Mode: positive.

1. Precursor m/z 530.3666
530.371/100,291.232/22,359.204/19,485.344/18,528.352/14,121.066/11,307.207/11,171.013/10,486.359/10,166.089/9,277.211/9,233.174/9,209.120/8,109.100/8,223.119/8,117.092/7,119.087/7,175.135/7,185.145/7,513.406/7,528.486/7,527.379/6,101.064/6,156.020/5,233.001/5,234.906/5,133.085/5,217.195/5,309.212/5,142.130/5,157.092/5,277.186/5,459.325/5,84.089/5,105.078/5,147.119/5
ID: Losses from the precursor: CH3NO to 485.344. Small ions: 117.092 C6H13O2+, 109.100 C8H13+. RT 395 s.

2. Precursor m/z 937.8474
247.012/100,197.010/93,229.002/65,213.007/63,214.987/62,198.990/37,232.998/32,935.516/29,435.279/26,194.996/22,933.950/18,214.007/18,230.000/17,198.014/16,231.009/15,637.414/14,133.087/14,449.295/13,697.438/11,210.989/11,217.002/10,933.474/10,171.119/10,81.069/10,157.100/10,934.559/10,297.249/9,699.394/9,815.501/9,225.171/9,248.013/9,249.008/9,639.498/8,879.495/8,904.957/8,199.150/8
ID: Small ions: 157.100 C12H13+, 81.069 C6H9+. RT 409 s.

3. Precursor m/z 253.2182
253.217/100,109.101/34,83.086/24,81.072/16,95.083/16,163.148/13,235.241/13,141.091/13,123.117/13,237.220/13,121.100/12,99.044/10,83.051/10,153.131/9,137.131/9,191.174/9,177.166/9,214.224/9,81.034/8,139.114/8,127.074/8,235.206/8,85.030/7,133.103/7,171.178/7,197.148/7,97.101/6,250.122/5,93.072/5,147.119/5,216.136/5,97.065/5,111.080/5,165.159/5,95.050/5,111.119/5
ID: Losses from the precursor: H2O to 235.206. Small ions: 163.148 C12H19+, 141.091 C8H13O2+, 123.117 C9H15+, 99.044 C5H7O2+, 97.101 C7H13+, 97.065 C6H9O+, 95.050 C6H7O+, 83.086 C6H11+. RT 391 s.

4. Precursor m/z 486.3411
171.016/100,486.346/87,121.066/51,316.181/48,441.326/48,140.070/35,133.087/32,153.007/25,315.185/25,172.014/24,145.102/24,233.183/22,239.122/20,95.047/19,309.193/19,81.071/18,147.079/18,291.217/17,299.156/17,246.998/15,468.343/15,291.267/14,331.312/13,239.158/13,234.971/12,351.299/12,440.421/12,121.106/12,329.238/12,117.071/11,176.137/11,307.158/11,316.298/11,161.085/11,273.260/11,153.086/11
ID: Small ions: 145.102 C11H13+, 81.071 C6H9+. RT 398 s.

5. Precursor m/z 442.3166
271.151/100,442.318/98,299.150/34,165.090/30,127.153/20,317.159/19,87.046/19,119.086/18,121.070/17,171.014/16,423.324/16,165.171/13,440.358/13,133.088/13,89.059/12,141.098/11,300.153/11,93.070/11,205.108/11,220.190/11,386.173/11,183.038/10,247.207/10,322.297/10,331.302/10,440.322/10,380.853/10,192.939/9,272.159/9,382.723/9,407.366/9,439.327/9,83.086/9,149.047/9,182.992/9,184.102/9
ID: Small ions: 119.086 C9H11+, 93.070 C7H9+, 89.059 C4H9O2+. RT 402 s.

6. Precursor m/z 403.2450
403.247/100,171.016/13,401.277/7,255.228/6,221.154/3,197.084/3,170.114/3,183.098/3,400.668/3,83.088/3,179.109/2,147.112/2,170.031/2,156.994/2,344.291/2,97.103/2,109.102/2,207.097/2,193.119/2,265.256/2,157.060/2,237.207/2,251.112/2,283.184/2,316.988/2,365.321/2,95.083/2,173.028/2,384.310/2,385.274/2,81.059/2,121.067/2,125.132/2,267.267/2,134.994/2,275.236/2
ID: Small ions: 157.060 C6H9N2O3+, 147.112 C6H15N2O2+, 125.132 C9H17+, 109.102 C8H13+. RT 405 s.

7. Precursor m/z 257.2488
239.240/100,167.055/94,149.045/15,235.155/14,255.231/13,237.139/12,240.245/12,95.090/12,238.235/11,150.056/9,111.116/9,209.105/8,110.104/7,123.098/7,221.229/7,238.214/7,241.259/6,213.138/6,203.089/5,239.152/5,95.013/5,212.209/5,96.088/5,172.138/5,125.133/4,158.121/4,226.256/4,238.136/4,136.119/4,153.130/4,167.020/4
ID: Unassigned. RT 378 s.

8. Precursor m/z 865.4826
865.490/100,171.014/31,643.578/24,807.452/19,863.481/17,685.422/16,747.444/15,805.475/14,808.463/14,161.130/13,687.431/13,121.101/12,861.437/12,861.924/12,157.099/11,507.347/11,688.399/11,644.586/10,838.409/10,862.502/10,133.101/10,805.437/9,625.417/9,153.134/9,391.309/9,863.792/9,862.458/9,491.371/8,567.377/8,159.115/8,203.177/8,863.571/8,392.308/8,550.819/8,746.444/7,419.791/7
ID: Small ions: 133.101 C10H13+, 121.101 C9H13+. RT 417 s.

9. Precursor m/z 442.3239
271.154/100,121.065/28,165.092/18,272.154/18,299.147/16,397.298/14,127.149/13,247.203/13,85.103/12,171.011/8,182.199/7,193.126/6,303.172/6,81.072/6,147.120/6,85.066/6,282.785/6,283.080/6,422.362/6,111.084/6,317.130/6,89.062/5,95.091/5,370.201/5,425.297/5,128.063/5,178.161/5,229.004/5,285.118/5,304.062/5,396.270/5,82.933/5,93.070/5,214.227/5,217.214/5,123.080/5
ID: Small ions: 127.149 C9H19+, 121.065 C8H9O+, 93.070 C7H9+. RT 404 s.

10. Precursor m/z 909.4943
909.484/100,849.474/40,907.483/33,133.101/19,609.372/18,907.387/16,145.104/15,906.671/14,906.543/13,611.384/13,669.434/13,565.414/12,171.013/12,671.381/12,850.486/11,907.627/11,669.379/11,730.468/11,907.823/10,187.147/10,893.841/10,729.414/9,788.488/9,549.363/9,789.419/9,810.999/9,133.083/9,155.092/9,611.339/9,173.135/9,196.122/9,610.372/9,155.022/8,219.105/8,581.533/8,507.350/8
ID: Losses from the precursor: C2H4O2 to 849.474. Small ions: 133.101 C10H13+. RT 391 s.

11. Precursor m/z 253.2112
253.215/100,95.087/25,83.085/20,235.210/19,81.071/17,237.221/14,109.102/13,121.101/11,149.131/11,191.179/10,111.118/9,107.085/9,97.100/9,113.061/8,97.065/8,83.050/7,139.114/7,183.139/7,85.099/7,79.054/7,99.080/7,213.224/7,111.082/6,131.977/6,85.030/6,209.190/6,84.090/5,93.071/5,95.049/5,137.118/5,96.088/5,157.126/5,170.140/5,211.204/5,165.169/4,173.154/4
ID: No annotation. RT 389 s.

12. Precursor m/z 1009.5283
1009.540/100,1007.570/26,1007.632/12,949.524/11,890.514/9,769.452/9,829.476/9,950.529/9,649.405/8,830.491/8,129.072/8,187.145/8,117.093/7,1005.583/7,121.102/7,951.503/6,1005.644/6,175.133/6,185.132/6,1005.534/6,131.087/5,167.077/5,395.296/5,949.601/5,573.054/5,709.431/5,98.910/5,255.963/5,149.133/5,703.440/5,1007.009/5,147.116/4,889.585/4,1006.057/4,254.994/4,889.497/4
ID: Small ions: 149.133 C11H17+, 147.116 C11H15+, 121.102 C9H13+. RT 410 s.

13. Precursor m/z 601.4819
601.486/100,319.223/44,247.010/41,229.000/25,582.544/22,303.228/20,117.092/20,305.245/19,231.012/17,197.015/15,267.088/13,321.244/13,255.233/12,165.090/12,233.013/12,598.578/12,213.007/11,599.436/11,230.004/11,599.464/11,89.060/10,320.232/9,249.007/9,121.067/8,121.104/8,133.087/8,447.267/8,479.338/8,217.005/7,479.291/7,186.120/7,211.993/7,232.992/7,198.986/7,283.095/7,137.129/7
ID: Small ions: 133.087 C6H13O3+, 89.060 C4H9O2+. Commonly read as 133.087 (polyethylene glycol unit), 89.060 (polyethylene glycol unit), though other structures fit. RT 393 s.

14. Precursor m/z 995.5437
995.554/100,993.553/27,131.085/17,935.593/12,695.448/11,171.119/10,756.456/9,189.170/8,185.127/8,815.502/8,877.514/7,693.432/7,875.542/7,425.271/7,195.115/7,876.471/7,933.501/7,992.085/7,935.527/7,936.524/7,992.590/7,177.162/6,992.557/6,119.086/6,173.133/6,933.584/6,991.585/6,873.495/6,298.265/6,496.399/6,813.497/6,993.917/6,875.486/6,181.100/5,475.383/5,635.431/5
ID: Small ions: 173.133 C13H17+, 131.085 C10H11+. RT 418 s.

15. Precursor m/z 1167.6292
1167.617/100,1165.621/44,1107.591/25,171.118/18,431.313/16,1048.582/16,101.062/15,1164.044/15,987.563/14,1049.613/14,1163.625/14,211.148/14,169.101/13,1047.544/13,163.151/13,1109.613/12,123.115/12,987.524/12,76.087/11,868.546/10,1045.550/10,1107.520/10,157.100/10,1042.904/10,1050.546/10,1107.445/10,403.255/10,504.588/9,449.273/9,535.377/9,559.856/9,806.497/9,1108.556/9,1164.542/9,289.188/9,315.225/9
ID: Losses from the precursor: C3H9N to 1108.556, C6H12O6 to 987.563. Small ions: 169.101 C13H13+, 157.100 C12H13+, 76.087 C2H10N3+. RT 409 s.

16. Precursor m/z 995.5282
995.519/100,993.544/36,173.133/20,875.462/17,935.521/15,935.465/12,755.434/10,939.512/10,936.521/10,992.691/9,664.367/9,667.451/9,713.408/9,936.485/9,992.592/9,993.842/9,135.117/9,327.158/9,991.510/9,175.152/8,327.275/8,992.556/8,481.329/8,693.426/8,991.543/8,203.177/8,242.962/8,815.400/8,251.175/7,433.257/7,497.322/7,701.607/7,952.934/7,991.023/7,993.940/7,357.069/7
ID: Small ions: 173.133 C13H17+, 135.117 C10H15+. RT 399 s.

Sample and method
Mass spectrometer: maXis
Study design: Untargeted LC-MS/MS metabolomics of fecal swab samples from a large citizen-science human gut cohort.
Run type: blank
Dataset: AmericanGut3K dataset
Repository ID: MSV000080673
